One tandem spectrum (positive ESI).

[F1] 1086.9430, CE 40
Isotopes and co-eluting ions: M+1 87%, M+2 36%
{"productMz": [79.0551,81.0708,83.0864,88.1131,91.0550,93.0706,95.0863,97.1022,105.0706,107.0864,109.1018,117.0702,119.0859,121.1017,129.0705,131.0861,133.1018,135.1173,145.1018,677.5516,713.6471,787.6632], "rel_int": [68,100,30,16,68,59,78,19,39,31,35,27,24,31,18,30,16,25,18,26,47,42], "ann": ["C6H7+","C6H9+","C6H11+","","C7H7+","C7H9+","C7H11+","C7H13+","C8H9+","C8H11+","C8H13+","C9H9+","C9H11+","C9H13+","C10H9+","C10H11+","C10H13+","C10H15+","C11H13+","","C47H85O4+","C53H87O4+"]}
Identity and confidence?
Ion formula probably C71H124NO6+. RT = 11.7 min

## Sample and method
Source: Homo sapiens
MS platform: Thermo Q Exactive HF hybrid Orbitrap
Time: 4 days
Treatment: mock infection (DMEM only)
Strain: A549
Material: A549 cells
Dataset: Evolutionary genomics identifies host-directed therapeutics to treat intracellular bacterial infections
